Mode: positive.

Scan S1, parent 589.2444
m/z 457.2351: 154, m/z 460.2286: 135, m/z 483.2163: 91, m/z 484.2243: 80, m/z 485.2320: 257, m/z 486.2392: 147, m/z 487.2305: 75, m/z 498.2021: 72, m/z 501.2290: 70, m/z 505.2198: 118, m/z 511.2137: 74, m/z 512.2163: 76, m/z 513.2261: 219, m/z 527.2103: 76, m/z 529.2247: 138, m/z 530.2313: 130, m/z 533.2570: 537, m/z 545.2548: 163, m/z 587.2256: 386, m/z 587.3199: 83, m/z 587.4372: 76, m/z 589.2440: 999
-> Ion C35H33N4O5+, likely [M+H]+ of C35H32N4O5; structure open. Class: Tetrapyrroles and derivatives. Confidence 0.90. Retention 526 s.
Ranked candidates for C35H32N4O5 [M+H]+: C=Cc1c(C)c2cc3nc(c4c5[nH]c(cc6nc(cc1[nH]2)C(C)=C6CC)c(C)c5C(=O)C4C(=O)OC)C(C=CC(=O)O)=C3C, p=0.39; something else, p=0.61
Annotated peaks: 589.2440: C35H33N4O5+ precursor; 545.2548: C34H33N4O3+ (loss of CO2); 533.2570: C33H33N4O3+ (loss of C2O2); 529.2247: C33H29N4O3+ (loss of C2H4O2); 527.2103: C33H27N4O3+ (loss of C2H6O2); 513.2261: C33H29N4O2+ (loss of C2H4O3); 512.2163: C30H30N3O5+ (loss of C5H3N); 511.2137: C33H27N4O2+ (loss of C2H6O3); 505.2198: C31H29N4O3+ (loss of C4H4O2); 501.2290: C32H29N4O2+ (loss of C3H4O3); 498.2021: C29H28N3O5+ (loss of C6H5N); 460.2286: C32H30NO2+ (loss of C3H3N3O3)

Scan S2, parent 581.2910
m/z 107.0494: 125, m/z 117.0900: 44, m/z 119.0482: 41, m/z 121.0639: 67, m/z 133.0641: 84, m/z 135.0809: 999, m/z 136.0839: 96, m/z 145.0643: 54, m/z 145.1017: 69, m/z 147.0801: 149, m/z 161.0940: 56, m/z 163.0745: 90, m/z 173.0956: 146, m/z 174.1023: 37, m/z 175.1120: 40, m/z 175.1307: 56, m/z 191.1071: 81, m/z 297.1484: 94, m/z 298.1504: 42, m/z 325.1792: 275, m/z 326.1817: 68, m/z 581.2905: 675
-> By mass alone: 145.1017 C11H13+, 135.0809 C9H11O+. Retention 527 s.

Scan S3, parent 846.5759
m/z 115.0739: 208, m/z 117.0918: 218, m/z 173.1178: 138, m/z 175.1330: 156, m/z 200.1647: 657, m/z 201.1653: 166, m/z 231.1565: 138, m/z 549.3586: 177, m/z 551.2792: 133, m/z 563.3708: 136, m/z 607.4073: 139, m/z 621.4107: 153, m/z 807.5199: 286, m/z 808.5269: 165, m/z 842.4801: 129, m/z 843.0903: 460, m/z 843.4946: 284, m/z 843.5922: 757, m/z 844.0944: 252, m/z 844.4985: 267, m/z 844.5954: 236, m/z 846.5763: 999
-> By mass alone: 117.0918 C6H13O2+. Retention 530 s.

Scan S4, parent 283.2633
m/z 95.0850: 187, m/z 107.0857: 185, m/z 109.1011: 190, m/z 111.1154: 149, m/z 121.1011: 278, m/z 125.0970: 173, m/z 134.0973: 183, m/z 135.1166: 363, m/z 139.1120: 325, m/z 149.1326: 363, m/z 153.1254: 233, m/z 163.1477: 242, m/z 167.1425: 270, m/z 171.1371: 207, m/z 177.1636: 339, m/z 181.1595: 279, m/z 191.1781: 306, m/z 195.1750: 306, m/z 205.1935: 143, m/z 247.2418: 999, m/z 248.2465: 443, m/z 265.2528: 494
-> Ion C18H35O2+, likely [M+H]+ of C18H34O2; structure open. Class: Fatty Acyls. Confidence 0.81. Retention 533 s.
Annotated peaks: 265.2528: C18H33O+ (loss of H2O); 247.2418: C18H31+ (loss of 2 H2O); 195.1750: C13H23O+ (loss of C5H12O); 181.1595: C12H21O+ (loss of C6H14O); 171.1371: C10H19O2+ (loss of C8H16); 167.1425: C11H19O+ (loss of C7H16O); 149.1326: C11H17+ (loss of C7H18O2); 139.1120: C9H15O+ (loss of C9H20O); 135.1166: C10H15+ (loss of C8H20O2); 125.0970: C8H13O+ (loss of C10H22O); 121.1011: C9H13+ (loss of C9H22O2); 109.1011: C8H13+ (loss of C10H22O2); 107.0857: C8H11+ (loss of C10H24O2); 95.0850: C7H11+ (loss of C11H24O2)

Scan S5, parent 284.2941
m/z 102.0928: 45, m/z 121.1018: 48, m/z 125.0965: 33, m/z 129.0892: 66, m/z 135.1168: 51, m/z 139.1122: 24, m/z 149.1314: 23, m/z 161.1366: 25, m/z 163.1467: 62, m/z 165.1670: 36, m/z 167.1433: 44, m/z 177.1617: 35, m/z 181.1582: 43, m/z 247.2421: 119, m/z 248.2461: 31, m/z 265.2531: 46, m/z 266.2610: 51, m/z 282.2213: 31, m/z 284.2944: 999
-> Ion formula C18H38NO+; adduct and structure open. This scan alone may not settle the call. Retention 536 s.

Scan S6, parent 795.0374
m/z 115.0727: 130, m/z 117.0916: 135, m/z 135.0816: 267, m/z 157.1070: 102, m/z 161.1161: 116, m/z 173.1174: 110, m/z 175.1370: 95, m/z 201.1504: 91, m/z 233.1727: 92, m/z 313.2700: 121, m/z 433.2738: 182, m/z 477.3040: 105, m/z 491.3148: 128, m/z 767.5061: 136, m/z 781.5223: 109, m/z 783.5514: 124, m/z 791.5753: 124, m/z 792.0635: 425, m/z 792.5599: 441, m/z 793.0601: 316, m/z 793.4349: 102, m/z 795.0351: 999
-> By mass alone: 117.0916 C6H13O2+. Retention 536 s.

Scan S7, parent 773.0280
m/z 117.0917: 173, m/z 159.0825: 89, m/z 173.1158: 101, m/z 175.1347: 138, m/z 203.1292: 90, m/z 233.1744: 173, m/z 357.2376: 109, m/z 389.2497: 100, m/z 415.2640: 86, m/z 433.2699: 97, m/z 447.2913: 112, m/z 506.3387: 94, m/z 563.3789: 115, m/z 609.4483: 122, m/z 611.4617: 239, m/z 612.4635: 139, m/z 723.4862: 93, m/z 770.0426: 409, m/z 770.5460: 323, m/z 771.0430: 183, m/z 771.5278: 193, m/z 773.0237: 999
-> By mass alone: 117.0917 C6H13O2+. Retention 538 s.

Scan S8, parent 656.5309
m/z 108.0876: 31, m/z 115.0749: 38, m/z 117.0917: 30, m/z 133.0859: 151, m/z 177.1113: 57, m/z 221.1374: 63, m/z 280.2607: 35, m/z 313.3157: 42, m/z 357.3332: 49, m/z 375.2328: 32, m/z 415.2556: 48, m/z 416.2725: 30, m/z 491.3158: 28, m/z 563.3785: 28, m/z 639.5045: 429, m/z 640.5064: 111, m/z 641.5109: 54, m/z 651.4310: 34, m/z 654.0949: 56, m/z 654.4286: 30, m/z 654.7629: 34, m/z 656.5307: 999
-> [M+NH4]+ of C34H70O10; a weak lead is CCCCCCCCCCCCCCCCOCCOCCOCCOCCOCCOCCOCCOCCOCCO or something close to it. This scan alone may not settle the call. Confidence 0.51. Retention 539 s.
Ranked candidates for C34H70O10 [M+NH4]+: CCCCCCCCCCCCCCCCOCCOCCOCCOCCOCCOCCOCCOCCOCCO, p=0.39; something else, p=0.61
Annotated peaks: 656.5307: C34H74NO10+ precursor; 639.5045: C34H71O10+ (loss of NH3); 415.2556: C18H39O10+; 117.0917: C6H13O2+; 115.0749: C6H11O2+

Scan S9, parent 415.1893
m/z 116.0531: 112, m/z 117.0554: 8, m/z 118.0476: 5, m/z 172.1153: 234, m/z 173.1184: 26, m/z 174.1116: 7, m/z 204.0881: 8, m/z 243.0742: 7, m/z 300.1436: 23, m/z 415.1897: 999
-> Ion C18H36N2NaOS3+, likely [M+Na]+ of C18H36N2OS3; structure open. This ion alone may not settle the call. Confidence 0.80. Retention 540 s.
Annotated peaks: 415.1897: C18H36N2NaOS3+ precursor; 172.1153: C9H18NS+; 116.0531: C5H10NS+

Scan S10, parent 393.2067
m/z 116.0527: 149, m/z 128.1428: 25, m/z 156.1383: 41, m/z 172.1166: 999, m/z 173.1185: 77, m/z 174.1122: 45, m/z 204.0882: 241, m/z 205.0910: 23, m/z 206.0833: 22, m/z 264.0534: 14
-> Ion C18H37N2OS3+, likely [M+H]+ of C18H36N2OS3; structure open. Retention 542 s.

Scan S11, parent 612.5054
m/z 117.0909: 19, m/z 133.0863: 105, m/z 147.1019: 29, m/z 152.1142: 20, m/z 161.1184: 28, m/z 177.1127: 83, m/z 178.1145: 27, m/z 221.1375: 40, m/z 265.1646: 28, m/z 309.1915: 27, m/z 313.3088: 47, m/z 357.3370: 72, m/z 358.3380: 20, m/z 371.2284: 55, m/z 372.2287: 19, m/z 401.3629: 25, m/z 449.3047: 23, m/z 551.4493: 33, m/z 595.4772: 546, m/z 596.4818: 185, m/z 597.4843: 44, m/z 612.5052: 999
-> [M+NH4]+ of C32H66O9; a weak lead is CCCCCCCCCCCCCCCCOCCOCCOCCOCCOCCOCCOCCOCCO or something close to it. Class: Organooxygen compounds. Confidence 0.54. Retention 542 s.
Ranked candidates for C32H66O9 [M+NH4]+: CCCCCCCCCCCCCCCCOCCOCCOCCOCCOCCOCCOCCOCCO, p=0.54; something else, p=0.46
Annotated peaks: 612.5052: C32H70NO9+ precursor; 595.4772: C32H67O9+ (loss of NH3); 551.4493: C30H63O8+ (loss of C2H7NO); 371.2284: C16H35O9+; 313.3088: C20H41O2+; 309.1915: C14H29O7+; 265.1646: C12H25O6+; 147.1019: C7H15O3+

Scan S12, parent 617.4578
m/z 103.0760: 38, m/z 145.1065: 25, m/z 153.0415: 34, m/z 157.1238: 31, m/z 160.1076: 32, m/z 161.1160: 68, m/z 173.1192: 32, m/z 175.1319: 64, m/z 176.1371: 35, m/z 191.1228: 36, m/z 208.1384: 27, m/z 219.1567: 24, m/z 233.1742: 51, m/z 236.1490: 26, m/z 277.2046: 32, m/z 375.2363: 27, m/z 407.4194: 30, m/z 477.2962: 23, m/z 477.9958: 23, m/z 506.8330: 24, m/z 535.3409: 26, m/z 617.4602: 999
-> Tentative composition C32H66NaO9+. This ion alone may not settle the call. Retention 544 s.

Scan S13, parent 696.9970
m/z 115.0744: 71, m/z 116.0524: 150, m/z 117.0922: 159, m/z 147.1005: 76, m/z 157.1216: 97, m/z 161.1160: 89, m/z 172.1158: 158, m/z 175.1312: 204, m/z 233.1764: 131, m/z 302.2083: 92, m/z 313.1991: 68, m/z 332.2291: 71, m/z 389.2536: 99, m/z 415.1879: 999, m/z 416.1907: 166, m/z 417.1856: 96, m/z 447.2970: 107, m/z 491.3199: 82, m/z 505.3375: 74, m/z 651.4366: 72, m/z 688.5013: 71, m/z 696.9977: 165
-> No annotation. Retention 545 s.

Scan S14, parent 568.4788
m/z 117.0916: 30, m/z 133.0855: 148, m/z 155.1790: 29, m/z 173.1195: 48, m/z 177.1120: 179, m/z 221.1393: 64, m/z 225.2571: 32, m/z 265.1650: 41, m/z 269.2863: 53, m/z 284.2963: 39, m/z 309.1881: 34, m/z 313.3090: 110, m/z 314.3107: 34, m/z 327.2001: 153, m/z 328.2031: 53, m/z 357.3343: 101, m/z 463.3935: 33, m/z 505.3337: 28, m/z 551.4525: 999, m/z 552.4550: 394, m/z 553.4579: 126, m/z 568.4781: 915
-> [M+NH4]+ of C30H62O8; a weak lead is CCCCCCCCCCCCCCCCOCCOCCOCCOCCOCCOCCOCCO or something close to it. Class: Organooxygen compounds. Confidence 0.50. Retention 546 s.
Ranked candidates for C30H62O8 [M+NH4]+: CCCCCCCCCCCCCCCCOCCOCCOCCOCCOCCOCCOCCO, p=0.50; CCCCCCCCC(CCCCCC)COCCOCCOCCOCCOCCOCCOCCO, p=0.04; something else, p=0.46
Annotated peaks: 568.4781: C30H66NO8+ precursor; 551.4525: C30H63O8+ (loss of NH3); 327.2001: C14H31O8+; 265.1650: C12H25O6+

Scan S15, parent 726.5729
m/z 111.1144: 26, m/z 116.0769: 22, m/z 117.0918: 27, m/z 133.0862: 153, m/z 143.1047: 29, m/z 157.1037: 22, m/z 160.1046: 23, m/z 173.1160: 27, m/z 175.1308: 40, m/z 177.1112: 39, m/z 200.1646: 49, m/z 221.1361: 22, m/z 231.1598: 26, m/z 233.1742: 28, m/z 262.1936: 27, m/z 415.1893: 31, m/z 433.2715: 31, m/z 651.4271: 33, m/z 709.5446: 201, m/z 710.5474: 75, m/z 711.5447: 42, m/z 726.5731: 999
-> Tentative composition C38H80NO11+. Confidence 0.75. Retention 546 s.
Annotated peaks: 726.5731: C38H80NO11+ precursor; 709.5446: C38H77O11+ (loss of NH3); 262.1936: C17H26O2+•; 233.1742: C12H25O4+; 231.1598: C12H23O4+; 200.1646: C11H22NO2+; 117.0918: C6H13O2+

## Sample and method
Source: Cyanobacteria
Acquired on: maXis
Study: Cyanobacteria Plate 32 33 34
Accession: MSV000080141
